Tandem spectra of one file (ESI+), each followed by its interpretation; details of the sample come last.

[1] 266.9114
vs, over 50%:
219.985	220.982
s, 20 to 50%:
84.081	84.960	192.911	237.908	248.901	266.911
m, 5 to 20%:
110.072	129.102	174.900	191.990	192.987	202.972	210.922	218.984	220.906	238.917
Likely inorganic or metal-containing ion. Estimated probability 0.80. Observed at 0.2 min.

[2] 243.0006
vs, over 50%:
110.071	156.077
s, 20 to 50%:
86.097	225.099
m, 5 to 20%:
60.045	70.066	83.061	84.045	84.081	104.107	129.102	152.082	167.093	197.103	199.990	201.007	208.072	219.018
Small ions: 60.045 C2H6NO+. No formula scored well. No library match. Observed at 0.2 min.

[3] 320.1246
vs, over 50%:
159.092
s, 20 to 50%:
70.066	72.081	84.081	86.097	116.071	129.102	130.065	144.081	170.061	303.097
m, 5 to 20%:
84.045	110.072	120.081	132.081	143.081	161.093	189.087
[M+H]+ of C15H17N3O5; probably Tryptophyl-Aspartate, NC(Cc1c[nH]c2ccccc12)C(=O)NC(CC(=O)O)C(=O)O or a near isomer. Estimated probability 0.72. Observed at 0.7 min.
Structure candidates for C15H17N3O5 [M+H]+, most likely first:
Tryptophyl-Aspartate, NC(Cc1c[nH]c2ccccc12)C(=O)NC(CC(=O)O)C(=O)O (0.72)
other (0.28)
Peaks:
303.097 = C15H15N2O5+ (loss of NH3)
189.087 = C7H13N2O4+ (loss of C8H5NO)
170.061 = C11H8NO+ (loss of C4H10N2O4)
161.093 = C6H13N2O3+ (loss of C9H5NO2)
159.092 = C10H11N2+ (loss of C5H7NO5)
144.081 = C10H10N+ (loss of C5H8N2O5)
143.081 = C6H11N2O2+ (loss of C9H7NO3)
132.081 = C9H10N+ (loss of C6H8N2O5)
130.065 = C9H8N+ (loss of C6H10N2O5)
129.102 = C6H13N2O+ (loss of C9H5NO4)
120.081 = C8H10N+
116.071 = C5H10NO2+
110.072 = C5H8N3+
86.097 = C5H12N+
84.081 = C5H10N+
84.045 = C4H6NO+
72.081 = C4H10N+
70.066 = C4H8N+

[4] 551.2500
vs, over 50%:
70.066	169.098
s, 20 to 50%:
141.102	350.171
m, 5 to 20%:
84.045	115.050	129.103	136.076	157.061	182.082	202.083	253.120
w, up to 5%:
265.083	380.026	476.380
Small ions: 169.098 C8H13N2O2+, 157.061 C6H9N2O3+, 141.102 C7H13N2O+, 129.103 C6H13N2O+, 115.050 C4H7N2O2+, 84.045 C4H6NO+, 70.066 C4H8N+. No formula scored well. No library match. Observed at 0.8 min.

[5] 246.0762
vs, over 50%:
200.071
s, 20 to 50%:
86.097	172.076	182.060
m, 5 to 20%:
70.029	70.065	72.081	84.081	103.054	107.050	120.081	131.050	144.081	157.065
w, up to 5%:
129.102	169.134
[M+H]+ of C13H11NO4; best candidate, uncertain: 2-(2,5-dioxopyrrol-1-yl)-3-phenylpropanoic acid, O=C(O)C(Cc1ccccc1)N1C(=O)C=CC1=O. Estimated probability 0.56. Observed at 0.9 min.
Structure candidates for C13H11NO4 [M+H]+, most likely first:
2-(2,5-dioxopyrrol-1-yl)-3-phenylpropanoic acid, O=C(O)C(Cc1ccccc1)N1C(=O)C=CC1=O (0.56)
other (0.44)
Peaks:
200.071 = C12H10NO2+ (loss of CH2O2)
182.060 = C12H8NO+ (loss of CH2O2 + H2O)
172.076 = C11H10NO+ (loss of C2H2O3)
157.065 = C11H9O+ (loss of C2H3NO3)
144.081 = C10H10N+ (loss of C3H2O4)
131.050 = C9H7O+ (loss of C4H5NO3)
107.050 = C7H7O+ (loss of C6H5NO3)
103.054 = C8H7+ (loss of C5H5NO4)
70.029 = C3H4NO+ (loss of C10H8O3)

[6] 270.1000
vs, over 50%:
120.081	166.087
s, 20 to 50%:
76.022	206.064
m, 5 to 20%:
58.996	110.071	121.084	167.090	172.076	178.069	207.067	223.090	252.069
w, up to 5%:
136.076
Small ions: 120.081 C8H10N+, 110.071 C5H8N3+. Candidate ion formulas, none certain: C9H20NO6S+ 0.19. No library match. Observed at 1.1 min.

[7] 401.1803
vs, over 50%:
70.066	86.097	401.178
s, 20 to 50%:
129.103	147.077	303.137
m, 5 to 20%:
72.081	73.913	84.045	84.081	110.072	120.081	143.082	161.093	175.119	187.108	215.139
Small ions: 147.077 C5H11N2O3+, 143.082 C6H11N2O2+, 129.103 C6H13N2O+, 120.081 C8H10N+, 110.072 C5H8N3+, 86.097 C5H12N+, 84.081 C5H10N+, 84.045 C4H6NO+, 72.081 C4H10N+, 70.066 C4H8N+. No formula scored well. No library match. Observed at 1.2 min.

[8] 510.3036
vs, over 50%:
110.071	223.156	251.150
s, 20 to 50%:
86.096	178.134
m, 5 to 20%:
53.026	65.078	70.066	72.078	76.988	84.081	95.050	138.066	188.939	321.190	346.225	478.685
C23H40N7O6+; most likely C23H39N7O6 as [M+H]+. No structure assigned. Estimated probability 0.74. Observed at 1.3 min.
Structure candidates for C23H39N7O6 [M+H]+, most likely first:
CC(C)CC(NC(=O)CNC(=O)C(CC(C)C)NC(=O)C(N)Cc1cnc[nH]1)C(=O)NC(C)C(=O)O (0.10)
other (0.90)
Peaks:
346.225 = C18H28N5O2+ (loss of C5H12N2O4)
251.150 = C12H19N4O2+
223.156 = C11H19N4O+
178.134 = C10H16N3+
138.066 = C6H8N3O+
110.071 = C5H8N3+
95.050 = C6H7O+
86.096 = C5H12N+
84.081 = C5H10N+
70.066 = C4H8N+

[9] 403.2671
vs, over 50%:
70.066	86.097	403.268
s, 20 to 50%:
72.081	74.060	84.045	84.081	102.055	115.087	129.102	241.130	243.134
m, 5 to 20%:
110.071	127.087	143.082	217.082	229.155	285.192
Best ion formula, uncertain: C17H35N6O5+. Another ion of the same compound would help confirm this. Estimated probability 0.53. Observed at 1.4 min.
Peaks:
403.268 = C17H35N6O5+ precursor
285.192 = C13H25N4O3+ (loss of C4H10N2O2)
243.134 = C11H19N2O4+ (loss of C6H16N4O)
241.130 = C10H17N4O3+ (loss of C7H18N2O2)
229.155 = C11H21N2O3+ (loss of C6H14N4O2)
217.082 = C8H13N2O5+ (loss of C9H22N4)
143.082 = C6H11N2O2+
129.102 = C6H13N2O+
127.087 = C6H11N2O+
115.087 = C5H11N2O+
110.071 = C5H8N3+
102.055 = C4H8NO2+
86.097 = C5H12N+
84.081 = C5H10N+
84.045 = C4H6NO+
74.060 = C3H8NO+
72.081 = C4H10N+
70.066 = C4H8N+

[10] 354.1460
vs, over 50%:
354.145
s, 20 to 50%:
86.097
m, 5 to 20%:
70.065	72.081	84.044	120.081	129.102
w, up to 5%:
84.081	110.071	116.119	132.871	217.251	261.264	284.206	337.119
Best ion formula, uncertain: C19H20N3O4+. Estimated probability 0.65. Observed at 1.7 min.
Peaks:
354.145 = C19H20N3O4+ precursor
337.119 = C19H17N2O4+ (loss of NH3)
129.102 = C6H13N2O+
120.081 = C8H10N+
110.071 = C5H8N3+
86.097 = C5H12N+
84.081 = C5H10N+
84.044 = C4H6NO+
72.081 = C4H10N+
70.065 = C4H8N+

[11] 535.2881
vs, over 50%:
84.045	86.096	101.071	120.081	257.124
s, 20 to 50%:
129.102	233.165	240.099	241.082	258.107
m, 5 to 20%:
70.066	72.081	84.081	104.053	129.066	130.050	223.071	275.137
Small ions: 130.050 C5H8NO3+, 129.102 C6H13N2O+, 129.066 C5H9N2O2+, 120.081 C8H10N+, 101.071 C4H9N2O+, 86.096 C5H12N+, 84.081 C5H10N+, 84.045 C4H6NO+, 72.081 C4H10N+, 70.066 C4H8N+. No formula scored well. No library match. Observed at 2.0 min.

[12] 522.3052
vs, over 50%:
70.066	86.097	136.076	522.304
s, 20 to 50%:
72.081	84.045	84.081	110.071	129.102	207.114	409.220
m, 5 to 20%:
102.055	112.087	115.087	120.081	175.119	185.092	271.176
C24H40N7O6+; most likely C24H39N7O6 as [M+H]+. No structure assigned. A better scan would help confirm this. Estimated probability 0.78. Observed at 2.2 min.
Peaks:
522.304 = C24H40N7O6+ precursor
409.220 = C18H29N6O5+ (loss of C6H11NO)
271.176 = C12H23N4O3+
207.114 = C11H15N2O2+
185.092 = C8H13N2O3+
175.119 = C6H15N4O2+
136.076 = C8H10NO+
129.102 = C6H13N2O+
120.081 = C8H10N+
115.087 = C5H11N2O+
112.087 = C5H10N3+
110.071 = C5H8N3+
102.055 = C4H8NO2+
86.097 = C5H12N+
84.081 = C5H10N+
84.045 = C4H6NO+
72.081 = C4H10N+
70.066 = C4H8N+

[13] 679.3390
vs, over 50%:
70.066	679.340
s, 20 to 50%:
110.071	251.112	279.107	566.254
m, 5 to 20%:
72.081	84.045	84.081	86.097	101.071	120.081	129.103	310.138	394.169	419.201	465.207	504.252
C28H48N8NaO10+; most likely C28H48N8O10 as [M+Na]+. No structure assigned. Another ion of the same compound would help confirm this. Estimated probability 0.86. Observed at 2.3 min.
Peaks:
679.340 = C28H48N8NaO10+ precursor
566.254 = C22H37N7NaO9+ (loss of C6H11NO)
129.103 = C6H13N2O+
120.081 = C8H10N+
110.071 = C5H8N3+
101.071 = C4H9N2O+
86.097 = C5H12N+
84.081 = C5H10N+
84.045 = C4H6NO+
72.081 = C4H10N+
70.066 = C4H8N+

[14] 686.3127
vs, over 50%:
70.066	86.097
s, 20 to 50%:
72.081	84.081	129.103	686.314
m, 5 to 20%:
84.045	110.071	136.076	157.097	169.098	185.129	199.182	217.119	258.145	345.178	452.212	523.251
C30H45N7NaO10+; most likely C30H45N7O10 as [M+Na]+. No structure assigned. Another ion of the same compound would help confirm this. Estimated probability 0.82. Observed at 2.4 min.
Peaks:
686.314 = C30H45N7NaO10+ precursor
199.182 = C11H23N2O+
185.129 = C9H17N2O2+
169.098 = C8H13N2O2+
157.097 = C7H13N2O2+
136.076 = C8H10NO+
129.103 = C6H13N2O+
110.071 = C5H8N3+
86.097 = C5H12N+
84.081 = C5H10N+
84.045 = C4H6NO+
72.081 = C4H10N+
70.066 = C4H8N+

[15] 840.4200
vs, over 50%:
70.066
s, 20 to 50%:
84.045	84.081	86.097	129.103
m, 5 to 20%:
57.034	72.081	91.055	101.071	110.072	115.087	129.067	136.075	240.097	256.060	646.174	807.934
Small ions: 129.103 C6H13N2O+, 115.087 C5H11N2O+, 101.071 C4H9N2O+, 86.097 C5H12N+, 84.081 C5H10N+, 84.045 C4H6NO+, 72.081 C4H10N+, 70.066 C4H8N+, 57.034 C3H5O+. No formula scored well. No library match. Observed at 2.8 min.

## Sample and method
Species: Mus musculus
Instrument: Q Exactive
Sample metadata: extract: methanol-water (1:1); material: stomach; method: reverse phase C18, positive ESI, Q Exactive
Project: ABX 3D Mouse Plates 1-16
Keywords: 3DMouse
